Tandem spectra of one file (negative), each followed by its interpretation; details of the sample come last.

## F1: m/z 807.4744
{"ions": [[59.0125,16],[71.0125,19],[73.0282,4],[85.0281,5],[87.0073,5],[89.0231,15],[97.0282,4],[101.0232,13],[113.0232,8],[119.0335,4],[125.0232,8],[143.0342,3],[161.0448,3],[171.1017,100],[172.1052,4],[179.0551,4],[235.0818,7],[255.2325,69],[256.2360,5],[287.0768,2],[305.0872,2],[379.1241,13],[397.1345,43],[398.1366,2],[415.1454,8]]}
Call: Likely formula C40H72O16 ([M-H]-, ion C40H71O16-). CE 27.5.

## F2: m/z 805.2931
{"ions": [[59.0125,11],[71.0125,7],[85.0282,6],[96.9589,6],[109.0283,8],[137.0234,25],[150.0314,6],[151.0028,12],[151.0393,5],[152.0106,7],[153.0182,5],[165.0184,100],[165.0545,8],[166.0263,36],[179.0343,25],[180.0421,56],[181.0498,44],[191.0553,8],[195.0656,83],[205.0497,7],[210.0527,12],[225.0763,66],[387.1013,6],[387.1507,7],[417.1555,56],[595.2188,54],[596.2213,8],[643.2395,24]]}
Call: Mass differences fit C6H10O5 to 643.2395. Fragments with one fitting formula: 166.0263 C6H4N3O3-, 150.0314 C6H4N3O2-. CE 27.5.

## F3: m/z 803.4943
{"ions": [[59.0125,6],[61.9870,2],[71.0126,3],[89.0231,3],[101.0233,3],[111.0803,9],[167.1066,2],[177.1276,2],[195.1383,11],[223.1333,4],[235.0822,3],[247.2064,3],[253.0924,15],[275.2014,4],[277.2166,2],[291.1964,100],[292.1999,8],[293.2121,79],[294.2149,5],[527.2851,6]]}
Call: Tentative composition C45H71O12-. CE 27.5.
Annotated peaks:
  195.1383 C12H19O2-
  223.1333 C13H19O3-
  253.0924 C9H17O8-
  275.2014 C18H27O2-
  291.1964 C18H27O3-
  293.2121 C18H29O3-
  527.2851 C27H43O10-

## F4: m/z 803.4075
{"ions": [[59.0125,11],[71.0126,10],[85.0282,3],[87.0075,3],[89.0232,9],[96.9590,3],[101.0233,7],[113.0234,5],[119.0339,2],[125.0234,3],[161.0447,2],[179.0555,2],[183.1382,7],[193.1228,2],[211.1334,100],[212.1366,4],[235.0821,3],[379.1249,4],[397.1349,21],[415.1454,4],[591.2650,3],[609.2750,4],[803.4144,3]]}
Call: Likely formula C39H64O17 ([M-H]-, ion C39H63O17-). CE 27.5.
Annotated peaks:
  183.1382 C11H19O2-
  211.1334 C12H19O3-
  379.1249 C15H23O11-
  397.1349 C15H25O12-
  415.1454 C15H27O13-
  803.4144 precursor

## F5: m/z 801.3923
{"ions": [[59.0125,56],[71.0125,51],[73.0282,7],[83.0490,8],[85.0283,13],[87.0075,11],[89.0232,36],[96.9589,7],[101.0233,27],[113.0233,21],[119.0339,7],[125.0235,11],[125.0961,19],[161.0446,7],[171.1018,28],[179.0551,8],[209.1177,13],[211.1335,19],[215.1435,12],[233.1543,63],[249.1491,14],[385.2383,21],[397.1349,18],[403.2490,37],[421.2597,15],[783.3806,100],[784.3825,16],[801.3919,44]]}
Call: Tentative composition C39H61O17-. CE 27.5.
Annotated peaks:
  209.1177 C12H17O3-
  211.1335 C12H19O3-
  215.1435 C15H19O-
  233.1543 C15H21O2-
  249.1491 C15H21O3-
  385.2383 C24H33O4-
  397.1349 C15H25O12-
  403.2490 C24H35O5-
  421.2597 C24H37O6-
  783.3806 C39H59O16- (loss of H2O)
  801.3919 precursor

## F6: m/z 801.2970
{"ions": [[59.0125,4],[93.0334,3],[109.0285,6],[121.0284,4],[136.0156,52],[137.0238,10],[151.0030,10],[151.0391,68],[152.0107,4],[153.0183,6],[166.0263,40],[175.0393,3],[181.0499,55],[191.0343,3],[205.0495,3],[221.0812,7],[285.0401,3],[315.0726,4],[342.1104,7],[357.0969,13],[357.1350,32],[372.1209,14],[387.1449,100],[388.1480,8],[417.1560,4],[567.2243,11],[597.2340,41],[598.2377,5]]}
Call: Tentative composition C40H49O17-. CE 27.5.
Annotated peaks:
  137.0238 C7H5O3-
  166.0263 C8H6O4-•
  181.0499 C9H9O4-
  221.0812 C12H13O4-
  315.0726 C13H15O9-
  357.1350 C20H21O6-
  372.1209 C20H20O7-•
  387.1449 C21H23O7-
  567.2243 C31H35O10-
  597.2340 C32H37O11-

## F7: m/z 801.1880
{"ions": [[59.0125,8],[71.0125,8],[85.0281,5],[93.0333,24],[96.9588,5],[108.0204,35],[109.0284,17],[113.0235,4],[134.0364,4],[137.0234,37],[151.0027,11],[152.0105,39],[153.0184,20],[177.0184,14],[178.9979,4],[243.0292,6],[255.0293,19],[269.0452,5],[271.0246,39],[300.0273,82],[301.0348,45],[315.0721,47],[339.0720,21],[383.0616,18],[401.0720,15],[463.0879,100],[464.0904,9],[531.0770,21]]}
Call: Likely formula C37H38O20 ([M-H]-, ion C37H37O20-). Likely class: Flavonoids. CE 27.5.
Annotated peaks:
  243.0292 C13H7O5-
  269.0452 C15H9O5-
  300.0273 C15H8O7-•
  301.0348 C15H9O7-
  315.0721 C13H15O9-
  339.0720 C15H15O9-
  383.0616 C16H15O11-
  401.0720 C16H17O12-
  463.0879 C21H19O12-
  531.0770 C24H19O14-

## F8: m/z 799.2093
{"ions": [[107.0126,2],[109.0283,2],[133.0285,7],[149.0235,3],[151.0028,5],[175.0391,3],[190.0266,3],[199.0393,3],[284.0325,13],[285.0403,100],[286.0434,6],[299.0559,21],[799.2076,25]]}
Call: Likely formula C38H40O19 ([M-H]-, ion C38H39O19-). Likely class: Flavonoids. CE 27.5.
Chance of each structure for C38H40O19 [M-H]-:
  COc1cc(C=CC(=O)OC2C(Oc3c(-c4ccc(O)cc4)oc4cc(O)cc(O)c4c3=O)OC(COC3OC(C)C(O)C(O)C3O)C(O)C2O)cc(OC)c1O (0.06)
  COc1cc(C=CC(=O)OCC2OC(Oc3c(-c4ccc(O)cc4)oc4cc(OC5OC(C)C(O)C(O)C5O)cc(O)c4c3=O)C(O)C(O)C2O)cc(OC)c1O (0.04)
  other (0.90)
Annotated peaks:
  284.0325 C15H8O6-•
  285.0403 C15H9O6-
  299.0559 C16H11O6-
  799.2076 precursor

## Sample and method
Source given for the study: Wisteria sinensis
Mass spectrometer: Q Exactive
Data set: Reference metabolome of Wisteria sinensis, several tissues, redundant spectra removed
